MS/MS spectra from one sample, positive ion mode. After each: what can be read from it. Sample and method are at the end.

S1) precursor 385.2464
385.249 ... 100 = precursor, 383.706 ... 19, 383.230 ... 26, 383.195 ... 14, 338.211 ... 12 = C17H28N3O4+ loss of CH5NO, 286.178 ... 14 = C13H24N3O4+ loss of C5H9NO, 272.161 ... 12 = C12H22N3O4+, 229.155 ... 34 = C11H21N2O3+, 215.141 ... 56 = C10H19N2O3+, 173.129 ... 13 = C8H17N2O2+, 156.082 ... 13 = C11H10N+, 155.082 ... 15 = C7H11N2O2+, 136.079 ... 14, 127.087 ... 18 = C6H11N2O+, 120.082 ... 18 = C8H10N+, 116.071 ... 33 = C5H10NO2+, 110.069 ... 12, 86.097 ... 25 = C5H12N+
Result: Ion formula probably C18H33N4O5+. A better scan would help confirm this. Estimated probability 0.70. Retention time: 132 s.

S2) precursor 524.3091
524.310 ... 83 = precursor, 522.258 ... 20, 521.319 ... 12, 521.267 ... 14, 315.179 ... 12, 314.174 ... 100 = C14H24N3O5+, 310.181 ... 6, 263.133 ... 7, 262.166 ... 7, 217.119 ... 61 = C9H17N2O4+, 213.127 ... 8 = C15H17O+, 211.146 ... 13 = C11H19N2O2+, 195.120 ... 6, 184.142 ... 6, 183.150 ... 13 = C10H19N2O+, 126.060 ... 10, 120.082 ... 11 = C8H10N+, 86.096 ... 10 = C5H12N+
Result: Ion formula probably C25H42N5O7+. This spectrum alone may not be enough to confirm it. Estimated probability 0.56. Retention time: 134 s.

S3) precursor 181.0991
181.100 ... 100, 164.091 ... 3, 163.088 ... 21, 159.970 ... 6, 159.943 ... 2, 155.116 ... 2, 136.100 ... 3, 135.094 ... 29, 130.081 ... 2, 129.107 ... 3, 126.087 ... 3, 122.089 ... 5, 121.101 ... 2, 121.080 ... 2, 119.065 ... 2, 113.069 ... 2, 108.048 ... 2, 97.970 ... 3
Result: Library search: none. Tentative formulas, best first: C7H18O3P+, score 0.09. Precursor loses H2O to 163.088, CH2O2 to 135.094. Retention time: 138 s.

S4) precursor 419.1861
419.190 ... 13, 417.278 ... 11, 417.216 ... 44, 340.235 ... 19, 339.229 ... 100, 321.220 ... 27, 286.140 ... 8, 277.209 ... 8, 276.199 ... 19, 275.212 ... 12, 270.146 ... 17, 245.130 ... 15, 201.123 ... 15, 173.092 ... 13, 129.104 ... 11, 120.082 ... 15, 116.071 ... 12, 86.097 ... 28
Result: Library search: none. Formula: undetermined. Precursor loses SO3 to 339.229. Fragments with one fitting formula: 129.104 C6H13N2O+, 120.082 C8H10N+, 116.071 C5H10NO2+, 86.097 C5H12N+. Commonly read as 86.097 (leucine or isoleucine immonium), though other structures fit. Retention time: 143 s.

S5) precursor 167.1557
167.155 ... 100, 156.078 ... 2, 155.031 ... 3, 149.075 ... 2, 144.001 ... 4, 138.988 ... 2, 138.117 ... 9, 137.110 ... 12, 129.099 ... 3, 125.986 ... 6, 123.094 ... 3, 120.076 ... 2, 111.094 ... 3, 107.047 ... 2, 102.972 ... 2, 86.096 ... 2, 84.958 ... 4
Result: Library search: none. Formula: undetermined. Precursor loses C4H8 to 111.094. Fragments with one fitting formula: 111.094 C6H11N2+, 86.096 C5H12N+. Commonly read as 86.096 (leucine or isoleucine immonium), though other structures fit. Retention time: 144 s.

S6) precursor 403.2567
403.256 ... 65 = precursor, 401.282 ... 28, 401.230 ... 26, 385.243 ... 39 = C18H33N4O5+ loss of H2O, 347.221 ... 27 = C16H31N2O6+ loss of C2H4N2, 288.141 ... 24, 286.120 ... 61, 233.151 ... 35 = C10H21N2O4+, 219.135 ... 25 = C9H19N2O4+, 215.144 ... 43 = C15H19O+, 189.127 ... 27 = C13H17O+, 187.058 ... 27, 185.171 ... 27, 173.129 ... 33 = C8H17N2O2+, 129.105 ... 31, 116.071 ... 100 = C5H10NO2+, 86.096 ... 75 = C5H12N+, 84.080 ... 27 = C5H10N+
Result: Ion formula probably C18H35N4O6+. Another ion of the same compound would help confirm this. Estimated probability 0.81. Retention time: 149 s.

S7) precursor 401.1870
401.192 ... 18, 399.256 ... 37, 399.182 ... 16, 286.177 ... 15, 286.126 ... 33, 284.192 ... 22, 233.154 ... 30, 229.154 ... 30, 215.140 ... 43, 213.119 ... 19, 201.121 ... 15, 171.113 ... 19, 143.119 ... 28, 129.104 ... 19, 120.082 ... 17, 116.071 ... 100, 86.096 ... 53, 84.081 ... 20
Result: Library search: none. Formula: undetermined. Fragments with one fitting formula: 143.119 C7H15N2O+, 129.104 C6H13N2O+, 120.082 C8H10N+, 116.071 C5H10NO2+, 86.096 C5H12N+, 84.081 C5H10N+. Commonly read as 120.082 (phenylalanine immonium), 86.096 (leucine or isoleucine immonium), 84.081 (lysine or pipecolate immonium), though other structures fit. Retention time: 149 s.

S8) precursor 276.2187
276.219 ... 100 = precursor, 269.165 ... 5, 258.210 ... 19, 258.174 ... 11, 254.145 ... 4, 240.197 ... 5 = C14H26NO2+ loss of 2 H2O, 232.110 ... 3, 194.100 ... 4, 175.121 ... 5, 166.086 ... 6, 136.076 ... 4 = C8H10NO+, 120.081 ... 57 = C8H10N+, 118.086 ... 5 = C5H12NO2+, 110.070 ... 5, 101.062 ... 4, 86.095 ... 23, 84.080 ... 7 = C5H10N+, 81.071 ... 4 = C6H9+
Result: Ion formula probably C14H30NO4+. Another ion of the same compound would help confirm this. Estimated probability 0.61. Retention time: 160 s.

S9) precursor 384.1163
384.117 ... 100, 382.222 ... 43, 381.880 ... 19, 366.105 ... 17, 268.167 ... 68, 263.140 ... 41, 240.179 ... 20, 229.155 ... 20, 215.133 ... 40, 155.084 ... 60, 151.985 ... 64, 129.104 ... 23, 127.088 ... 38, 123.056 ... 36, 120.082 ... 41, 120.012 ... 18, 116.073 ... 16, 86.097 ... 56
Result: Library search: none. Tentative formulas, best first: C16H23N3O4PS+, score 0.30. Precursor loses H2O to 366.105. Fragments with one fitting formula: 129.104 C6H13N2O+, 120.082 C8H10N+, 86.097 C5H12N+. Commonly read as 120.082 (phenylalanine immonium), 86.097 (leucine or isoleucine immonium), though other structures fit. Retention time: 163 s.

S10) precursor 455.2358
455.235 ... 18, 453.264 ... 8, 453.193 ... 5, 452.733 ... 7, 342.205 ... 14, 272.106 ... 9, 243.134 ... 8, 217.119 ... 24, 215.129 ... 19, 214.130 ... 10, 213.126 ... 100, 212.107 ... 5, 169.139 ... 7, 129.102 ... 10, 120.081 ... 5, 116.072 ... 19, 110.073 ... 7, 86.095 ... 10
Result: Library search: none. Formula: undetermined. Fragments with one fitting formula: 120.081 C8H10N+, 116.072 C5H10NO2+. Retention time: 170 s.

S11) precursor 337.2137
337.215 ... 100 = precursor, 335.175 ... 5, 320.189 ... 3 = C18H26NO4+ loss of NH3, 237.163 ... 10 = C13H21N2O2+, 219.150 ... 17 = C13H19N2O+, 209.130 ... 3 = C11H17N2O2+, 205.098 ... 5 = C11H13N2O2+, 191.158 ... 8, 177.103 ... 5 = C10H13N2O+, 143.119 ... 6 = C7H15N2O+, 137.045 ... 3, 120.081 ... 10 = C8H10N+, 116.072 ... 2 = C5H10NO2+, 101.073 ... 3, 101.058 ... 4, 86.095 ... 6, 84.081 ... 5 = C5H10N+, 84.044 ... 4 = C4H6NO+
Result: Ion formula probably C18H29N2O4+. Estimated probability 0.53. Retention time: 178 s.

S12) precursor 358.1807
356.226 ... 15, 356.080 ... 8, 307.192 ... 8, 305.185 ... 8, 286.149 ... 8 = C14H24NO3S+ loss of C2H4N2O, 260.211 ... 10, 245.115 ... 8, 244.126 ... 8, 243.116 ... 67 = C11H19N2O2S+, 235.132 ... 8, 215.124 ... 83, 197.126 ... 13, 173.054 ... 9, 170.101 ... 9 = C9H16NS+, 144.085 ... 9 = C7H14NS+, 129.104 ... 29 = C6H13N2O+, 116.071 ... 100 = C5H10NO2+, 86.096 ... 42 = C5H12N+
Result: Ion C16H28N3O4S+, likely [M+H]+ of C16H27N3O4S; structure open. Likely class: Carboxylic acids and derivatives. A better scan would help confirm this. Estimated probability 0.81. Retention time: 180 s.

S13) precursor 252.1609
252.161 ... 100 = precursor, 248.126 ... 3, 245.059 ... 3, 234.149 ... 22 = C14H20NO2+ loss of H2O, 231.168 ... 3, 230.143 ... 3, 207.158 ... 11, 206.155 ... 37 = C13H20NO+ loss of CH2O2, 204.136 ... 3, 179.133 ... 3, 149.084 ... 8, 148.079 ... 7, 138.040 ... 3, 129.103 ... 5, 119.082 ... 4, 117.088 ... 3, 99.040 ... 3, 84.081 ... 4 = C5H10N+
Result: Ion C14H22NO3+, likely [M+H]+ of C14H21NO3; structure open. Estimated probability 0.80. Retention time: 181 s.

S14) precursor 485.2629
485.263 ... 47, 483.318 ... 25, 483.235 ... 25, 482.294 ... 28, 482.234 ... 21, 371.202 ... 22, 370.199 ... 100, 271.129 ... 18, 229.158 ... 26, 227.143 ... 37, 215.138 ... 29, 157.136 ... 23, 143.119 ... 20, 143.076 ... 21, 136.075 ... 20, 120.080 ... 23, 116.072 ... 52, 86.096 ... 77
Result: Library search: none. Formula: undetermined. Fragments with one fitting formula: 116.072 C5H10NO2+, 86.096 C5H12N+. Commonly read as 86.096 (leucine or isoleucine immonium), though other structures fit. Retention time: 182 s.

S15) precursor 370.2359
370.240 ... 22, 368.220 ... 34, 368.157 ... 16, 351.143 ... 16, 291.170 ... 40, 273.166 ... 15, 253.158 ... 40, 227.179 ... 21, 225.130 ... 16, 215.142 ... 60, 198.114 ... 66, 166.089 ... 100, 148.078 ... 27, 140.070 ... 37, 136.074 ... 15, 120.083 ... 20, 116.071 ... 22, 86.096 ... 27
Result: Ion formula probably C18H32N3O5+. A better scan would help confirm this. Retention time: 183 s.

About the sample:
Sample origin: Mus musculus
Acquired on: maXis
Preparation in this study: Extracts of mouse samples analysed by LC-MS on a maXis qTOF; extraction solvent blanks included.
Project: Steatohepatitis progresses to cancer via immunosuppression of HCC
Tags: HCC, NAFLD, NASH
